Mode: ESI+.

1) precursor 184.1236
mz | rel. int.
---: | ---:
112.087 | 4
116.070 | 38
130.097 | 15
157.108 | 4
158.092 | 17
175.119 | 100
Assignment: No formula scored well. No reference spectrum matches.

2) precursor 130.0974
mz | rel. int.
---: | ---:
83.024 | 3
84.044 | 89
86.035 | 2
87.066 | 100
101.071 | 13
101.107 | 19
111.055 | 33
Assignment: Ion formula probably C5H12N3O+.

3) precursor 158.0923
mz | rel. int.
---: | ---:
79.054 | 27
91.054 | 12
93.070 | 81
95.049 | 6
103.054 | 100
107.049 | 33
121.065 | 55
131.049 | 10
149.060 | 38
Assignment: Low-mass fragments fit 93.070 C7H9+, 91.054 C7H7+, 79.054 C6H7+. No formula scored well. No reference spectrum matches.

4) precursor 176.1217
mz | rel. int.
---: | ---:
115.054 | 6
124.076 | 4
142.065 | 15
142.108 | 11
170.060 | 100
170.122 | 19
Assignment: No formula scored well. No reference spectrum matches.

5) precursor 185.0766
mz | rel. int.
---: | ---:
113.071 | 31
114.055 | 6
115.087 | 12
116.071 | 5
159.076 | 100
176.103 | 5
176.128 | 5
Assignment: Low-mass fragments fit 116.071 C5H10NO2+, 115.087 C5H11N2O+. No formula scored well. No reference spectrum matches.

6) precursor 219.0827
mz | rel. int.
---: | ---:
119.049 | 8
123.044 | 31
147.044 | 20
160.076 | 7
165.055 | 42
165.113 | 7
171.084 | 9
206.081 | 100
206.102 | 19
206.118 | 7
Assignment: No formula scored well. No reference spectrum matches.

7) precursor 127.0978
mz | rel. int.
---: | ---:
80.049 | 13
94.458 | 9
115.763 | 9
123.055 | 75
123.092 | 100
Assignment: Ion formula probably C5H11N4+. Some main peaks are unassigned, so the spectrum may be mixed.

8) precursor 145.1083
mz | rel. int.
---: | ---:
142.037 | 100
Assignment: Ion formula probably C5H13N4O+. Some main peaks are unassigned, so the spectrum may be mixed.
